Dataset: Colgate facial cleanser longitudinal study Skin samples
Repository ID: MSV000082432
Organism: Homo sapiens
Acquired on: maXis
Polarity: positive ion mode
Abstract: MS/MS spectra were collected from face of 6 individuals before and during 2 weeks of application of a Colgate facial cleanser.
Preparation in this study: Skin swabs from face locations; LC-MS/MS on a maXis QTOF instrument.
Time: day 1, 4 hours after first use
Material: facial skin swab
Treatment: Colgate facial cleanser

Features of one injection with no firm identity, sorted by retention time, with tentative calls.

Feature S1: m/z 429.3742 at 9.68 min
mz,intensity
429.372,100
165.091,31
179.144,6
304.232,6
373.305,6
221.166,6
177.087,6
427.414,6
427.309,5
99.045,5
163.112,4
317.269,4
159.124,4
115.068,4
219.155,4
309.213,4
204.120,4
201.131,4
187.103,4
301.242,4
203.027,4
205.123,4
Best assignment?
The ion is C29H49O2+. A better scan would help confirm this.

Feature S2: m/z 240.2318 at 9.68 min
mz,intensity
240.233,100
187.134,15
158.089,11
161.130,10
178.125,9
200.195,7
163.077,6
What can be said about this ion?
Tentative composition C15H30NO+. A better scan would help confirm this.

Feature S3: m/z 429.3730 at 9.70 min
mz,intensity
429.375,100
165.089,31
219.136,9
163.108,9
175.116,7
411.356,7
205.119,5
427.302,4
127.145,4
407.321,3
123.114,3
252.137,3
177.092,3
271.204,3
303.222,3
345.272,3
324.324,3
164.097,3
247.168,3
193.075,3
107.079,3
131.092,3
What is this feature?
Tentative composition C29H49O2+.

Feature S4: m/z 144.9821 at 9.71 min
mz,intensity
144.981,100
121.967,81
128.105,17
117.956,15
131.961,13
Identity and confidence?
Tentative composition C2H7ClO3P+. A better scan would help confirm this. Some main peaks are unassigned, so the spectrum may be mixed.

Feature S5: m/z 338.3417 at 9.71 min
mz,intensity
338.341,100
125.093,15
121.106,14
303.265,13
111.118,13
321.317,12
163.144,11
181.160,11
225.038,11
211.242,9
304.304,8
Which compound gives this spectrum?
Tentative composition C22H44NO+.

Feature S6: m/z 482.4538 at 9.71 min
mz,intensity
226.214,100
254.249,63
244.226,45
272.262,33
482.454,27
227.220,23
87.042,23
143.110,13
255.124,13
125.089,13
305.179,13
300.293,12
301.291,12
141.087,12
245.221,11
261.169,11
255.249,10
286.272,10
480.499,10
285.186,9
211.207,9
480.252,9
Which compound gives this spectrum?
The ion is C30H60NO3+. A better scan would help confirm this. Some main peaks are unassigned, so the spectrum may be mixed.

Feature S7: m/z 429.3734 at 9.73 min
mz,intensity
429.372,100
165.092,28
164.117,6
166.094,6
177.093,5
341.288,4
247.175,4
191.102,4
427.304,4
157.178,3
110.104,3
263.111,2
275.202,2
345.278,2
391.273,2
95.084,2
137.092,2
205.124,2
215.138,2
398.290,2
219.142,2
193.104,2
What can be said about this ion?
Tentative composition C29H49O2+.

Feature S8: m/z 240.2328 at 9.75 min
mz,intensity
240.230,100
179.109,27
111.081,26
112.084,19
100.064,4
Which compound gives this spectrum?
Tentative composition C15H30NO+. A better scan would help confirm this.

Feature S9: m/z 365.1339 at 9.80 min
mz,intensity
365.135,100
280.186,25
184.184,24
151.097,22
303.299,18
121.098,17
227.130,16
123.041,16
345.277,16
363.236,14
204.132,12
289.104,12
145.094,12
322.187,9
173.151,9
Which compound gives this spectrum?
Tentative composition C20H22NaO5+. This ion alone may not settle the call.

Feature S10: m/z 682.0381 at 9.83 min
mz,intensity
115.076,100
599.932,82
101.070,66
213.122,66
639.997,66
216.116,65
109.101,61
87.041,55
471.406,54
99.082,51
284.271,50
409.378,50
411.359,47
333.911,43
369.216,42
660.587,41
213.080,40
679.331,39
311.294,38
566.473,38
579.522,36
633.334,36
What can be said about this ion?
Low-mass fragments fit 115.076 C6H11O2+, 109.101 C8H13+, 101.070 C4H9N2O+.

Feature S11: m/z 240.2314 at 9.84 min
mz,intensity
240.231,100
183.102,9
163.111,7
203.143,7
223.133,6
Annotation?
Tentative composition C15H30NO+.

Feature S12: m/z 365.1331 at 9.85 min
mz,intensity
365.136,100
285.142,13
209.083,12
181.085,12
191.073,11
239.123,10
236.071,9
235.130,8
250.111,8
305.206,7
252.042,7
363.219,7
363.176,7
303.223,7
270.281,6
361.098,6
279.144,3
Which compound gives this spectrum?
Tentative composition C20H22NaO5+. This ion alone may not settle the call.

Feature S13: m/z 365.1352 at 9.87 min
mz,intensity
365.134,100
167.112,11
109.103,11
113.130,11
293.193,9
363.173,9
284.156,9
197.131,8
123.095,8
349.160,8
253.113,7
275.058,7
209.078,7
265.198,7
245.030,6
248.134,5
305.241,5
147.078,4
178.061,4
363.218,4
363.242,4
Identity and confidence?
Tentative composition C20H22NaO5+. This ion alone may not settle the call.

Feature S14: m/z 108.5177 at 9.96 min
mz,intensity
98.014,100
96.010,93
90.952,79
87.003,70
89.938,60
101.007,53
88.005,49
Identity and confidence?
Reads as inorganic or metal-containing ion. A better scan would help confirm this.

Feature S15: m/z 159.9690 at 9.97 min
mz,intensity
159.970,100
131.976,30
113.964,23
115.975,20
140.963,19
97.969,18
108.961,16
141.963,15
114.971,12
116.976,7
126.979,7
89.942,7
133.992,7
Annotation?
Reads as inorganic or metal-containing ion.

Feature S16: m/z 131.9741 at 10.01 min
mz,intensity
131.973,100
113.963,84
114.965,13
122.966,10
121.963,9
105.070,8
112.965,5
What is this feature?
Probably not a sample metabolite as such: iron adduct ion, FeC2H6NO2+. A better scan would help confirm this.

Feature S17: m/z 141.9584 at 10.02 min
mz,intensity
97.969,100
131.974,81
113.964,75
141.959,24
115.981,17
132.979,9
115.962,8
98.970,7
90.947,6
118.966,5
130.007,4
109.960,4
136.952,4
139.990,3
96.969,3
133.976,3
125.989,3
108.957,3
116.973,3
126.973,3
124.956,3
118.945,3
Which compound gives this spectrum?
Reads as inorganic or metal-containing ion.
